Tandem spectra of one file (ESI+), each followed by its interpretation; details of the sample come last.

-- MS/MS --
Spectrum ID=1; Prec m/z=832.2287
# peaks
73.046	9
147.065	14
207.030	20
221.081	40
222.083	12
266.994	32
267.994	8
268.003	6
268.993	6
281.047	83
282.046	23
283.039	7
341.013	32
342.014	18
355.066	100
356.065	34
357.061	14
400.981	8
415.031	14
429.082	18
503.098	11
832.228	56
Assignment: Likely siloxane background ion. It comes off at 297 s. Energy setting: 15.

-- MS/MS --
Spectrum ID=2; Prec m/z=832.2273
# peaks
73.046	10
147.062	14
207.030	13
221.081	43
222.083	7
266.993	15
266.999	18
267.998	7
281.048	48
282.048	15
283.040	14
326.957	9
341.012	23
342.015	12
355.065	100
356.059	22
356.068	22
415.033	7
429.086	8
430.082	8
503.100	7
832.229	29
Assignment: Likely siloxane background ion. It comes off at 308 s. Energy setting: 15.

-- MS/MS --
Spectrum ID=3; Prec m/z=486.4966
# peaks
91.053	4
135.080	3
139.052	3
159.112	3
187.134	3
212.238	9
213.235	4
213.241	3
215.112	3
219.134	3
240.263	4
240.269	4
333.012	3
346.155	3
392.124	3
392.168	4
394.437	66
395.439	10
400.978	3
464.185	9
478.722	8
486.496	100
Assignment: Tentative formulas, best first: C34H64N+, score 0.12. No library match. It comes off at 300 s. Energy setting: 15.

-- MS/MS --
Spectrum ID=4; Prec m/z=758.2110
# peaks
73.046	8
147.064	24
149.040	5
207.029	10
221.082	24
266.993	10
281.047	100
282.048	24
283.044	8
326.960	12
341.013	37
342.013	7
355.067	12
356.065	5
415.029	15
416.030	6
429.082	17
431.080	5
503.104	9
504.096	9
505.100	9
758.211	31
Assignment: Likely siloxane background ion. This scan alone may not settle the call. It comes off at 297 s. Energy setting: 15.

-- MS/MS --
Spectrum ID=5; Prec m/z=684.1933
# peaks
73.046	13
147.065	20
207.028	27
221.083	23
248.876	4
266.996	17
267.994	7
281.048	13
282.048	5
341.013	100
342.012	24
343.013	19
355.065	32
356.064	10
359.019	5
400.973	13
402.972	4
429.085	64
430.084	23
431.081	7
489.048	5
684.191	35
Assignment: Likely siloxane background ion. This scan alone may not settle the call. It comes off at 311 s. Energy setting: 15.

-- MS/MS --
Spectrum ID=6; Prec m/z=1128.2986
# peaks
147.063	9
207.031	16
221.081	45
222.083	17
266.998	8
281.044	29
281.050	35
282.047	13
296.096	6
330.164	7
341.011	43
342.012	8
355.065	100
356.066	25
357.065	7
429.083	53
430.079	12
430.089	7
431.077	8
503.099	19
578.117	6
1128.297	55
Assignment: Likely siloxane background ion. This scan alone may not settle the call. It comes off at 298 s. Energy setting: 15.

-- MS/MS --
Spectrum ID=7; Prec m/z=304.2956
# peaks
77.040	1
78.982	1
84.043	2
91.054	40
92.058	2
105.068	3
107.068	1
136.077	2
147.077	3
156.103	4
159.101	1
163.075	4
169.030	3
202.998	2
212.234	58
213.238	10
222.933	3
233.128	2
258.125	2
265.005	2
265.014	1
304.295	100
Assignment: Tentative formulas, best first: C16H38N3O2+, score 0.19. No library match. It comes off at 302 s. Energy setting: 15.

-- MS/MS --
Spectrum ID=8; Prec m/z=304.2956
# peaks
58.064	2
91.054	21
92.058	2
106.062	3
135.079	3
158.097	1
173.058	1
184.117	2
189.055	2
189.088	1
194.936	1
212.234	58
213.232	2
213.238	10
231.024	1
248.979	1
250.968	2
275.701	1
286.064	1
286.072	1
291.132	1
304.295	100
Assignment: Tentative formulas, best first: C16H38N3O2+, score 0.30. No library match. It comes off at 303 s. Energy setting: 15.

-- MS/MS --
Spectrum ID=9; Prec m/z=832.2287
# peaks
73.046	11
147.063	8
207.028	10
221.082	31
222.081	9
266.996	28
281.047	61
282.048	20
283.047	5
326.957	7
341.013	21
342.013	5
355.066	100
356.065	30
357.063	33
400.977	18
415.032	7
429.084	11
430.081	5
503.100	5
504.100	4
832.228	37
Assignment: Likely siloxane background ion. This scan alone may not settle the call. It comes off at 297 s. Energy setting: 15.

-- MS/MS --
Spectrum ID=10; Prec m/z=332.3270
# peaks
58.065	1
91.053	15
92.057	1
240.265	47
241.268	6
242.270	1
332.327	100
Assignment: Tentative formulas, best first: C23H42N+, score 0.21. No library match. It comes off at 303 s. Energy setting: 15.

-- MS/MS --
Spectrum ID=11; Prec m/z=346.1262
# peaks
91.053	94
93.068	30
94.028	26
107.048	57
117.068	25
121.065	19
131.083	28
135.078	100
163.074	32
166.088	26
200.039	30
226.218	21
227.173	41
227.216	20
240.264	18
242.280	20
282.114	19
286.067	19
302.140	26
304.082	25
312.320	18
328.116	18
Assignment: Losses from the precursor: H2O to 328.116. Formula: undetermined. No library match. It comes off at 302 s. Energy setting: 15.

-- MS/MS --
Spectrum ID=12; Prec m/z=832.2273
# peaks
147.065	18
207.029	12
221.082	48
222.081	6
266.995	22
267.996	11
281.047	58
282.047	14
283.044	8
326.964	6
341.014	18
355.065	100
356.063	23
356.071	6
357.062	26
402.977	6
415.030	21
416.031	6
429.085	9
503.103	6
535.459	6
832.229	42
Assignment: Likely siloxane background ion. It comes off at 309 s. Energy setting: 15.

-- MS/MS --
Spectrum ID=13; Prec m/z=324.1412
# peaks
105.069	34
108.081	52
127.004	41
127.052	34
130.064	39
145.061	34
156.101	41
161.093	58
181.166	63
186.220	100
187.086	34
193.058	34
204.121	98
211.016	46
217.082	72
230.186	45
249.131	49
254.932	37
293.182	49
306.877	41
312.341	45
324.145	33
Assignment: Formula: undetermined. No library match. It comes off at 304 s. Energy setting: 15.

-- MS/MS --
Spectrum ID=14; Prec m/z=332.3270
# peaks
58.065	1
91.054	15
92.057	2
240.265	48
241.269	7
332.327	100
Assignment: Tentative formulas, best first: C23H42N+, score 0.18. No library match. It comes off at 302 s. Energy setting: 15.

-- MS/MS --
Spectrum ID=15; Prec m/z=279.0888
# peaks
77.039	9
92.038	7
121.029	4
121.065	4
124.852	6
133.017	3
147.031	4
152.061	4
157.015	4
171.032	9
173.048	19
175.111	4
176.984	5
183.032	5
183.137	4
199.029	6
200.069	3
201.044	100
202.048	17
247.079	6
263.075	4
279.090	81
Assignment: Tentative formulas, best first: C14H16ClN2O2+, score 0.12. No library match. It comes off at 302 s. Energy setting: 15.

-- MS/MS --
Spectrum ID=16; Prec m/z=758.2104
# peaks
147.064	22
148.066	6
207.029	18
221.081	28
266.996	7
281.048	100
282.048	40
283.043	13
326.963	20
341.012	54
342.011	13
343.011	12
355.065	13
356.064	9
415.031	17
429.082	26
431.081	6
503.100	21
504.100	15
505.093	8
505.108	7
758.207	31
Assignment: Likely siloxane background ion. It comes off at 309 s. Energy setting: 15.

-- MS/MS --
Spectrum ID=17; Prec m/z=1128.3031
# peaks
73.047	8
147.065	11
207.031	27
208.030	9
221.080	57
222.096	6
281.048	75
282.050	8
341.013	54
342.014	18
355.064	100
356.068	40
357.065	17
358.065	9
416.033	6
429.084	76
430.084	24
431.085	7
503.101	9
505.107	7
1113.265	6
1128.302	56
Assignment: Likely siloxane background ion. This scan alone may not settle the call. It comes off at 308 s. Energy setting: 15.

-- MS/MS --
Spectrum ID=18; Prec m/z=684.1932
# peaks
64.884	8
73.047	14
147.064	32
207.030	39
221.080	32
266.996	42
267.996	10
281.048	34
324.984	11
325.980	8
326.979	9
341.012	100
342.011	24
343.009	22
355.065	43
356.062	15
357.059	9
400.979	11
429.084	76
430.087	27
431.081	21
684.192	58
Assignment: Likely siloxane background ion. This scan alone may not settle the call. It comes off at 299 s. Energy setting: 15.

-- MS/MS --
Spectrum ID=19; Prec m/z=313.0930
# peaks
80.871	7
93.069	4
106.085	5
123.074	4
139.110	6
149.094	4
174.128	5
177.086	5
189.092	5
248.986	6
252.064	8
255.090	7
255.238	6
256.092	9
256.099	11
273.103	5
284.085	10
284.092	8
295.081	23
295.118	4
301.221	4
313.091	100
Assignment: Losses from the precursor: H2O to 295.081. Low-mass fragments fit 106.085 C4H12NO2+. Formula: undetermined. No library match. It comes off at 307 s. Energy setting: 15.

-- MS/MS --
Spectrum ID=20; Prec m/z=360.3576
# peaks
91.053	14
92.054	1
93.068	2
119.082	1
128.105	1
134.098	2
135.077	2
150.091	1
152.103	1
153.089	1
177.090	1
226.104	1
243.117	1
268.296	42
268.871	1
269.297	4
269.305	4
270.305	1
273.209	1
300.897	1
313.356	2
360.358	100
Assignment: Losses from the precursor: C3H9NO2 to 269.297. Tentative formulas, best first: C25H46N+, score 0.21. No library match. It comes off at 297 s. Energy setting: 15.

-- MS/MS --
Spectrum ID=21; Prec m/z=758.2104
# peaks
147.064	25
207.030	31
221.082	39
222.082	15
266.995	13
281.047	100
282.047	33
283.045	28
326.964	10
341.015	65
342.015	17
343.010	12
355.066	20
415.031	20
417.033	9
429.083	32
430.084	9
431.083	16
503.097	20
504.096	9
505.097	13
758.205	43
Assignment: Likely siloxane background ion. This scan alone may not settle the call. It comes off at 308 s. Energy setting: 15.

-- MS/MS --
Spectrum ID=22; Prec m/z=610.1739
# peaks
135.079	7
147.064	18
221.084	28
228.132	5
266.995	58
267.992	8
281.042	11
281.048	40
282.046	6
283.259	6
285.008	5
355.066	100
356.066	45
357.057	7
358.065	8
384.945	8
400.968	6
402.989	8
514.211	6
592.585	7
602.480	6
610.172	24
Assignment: Tentative formulas, best first: C20H37NO18P+, score 0.39. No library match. It comes off at 304 s. Energy setting: 15.

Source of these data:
MS platform: Waters SYNAPT G2-S
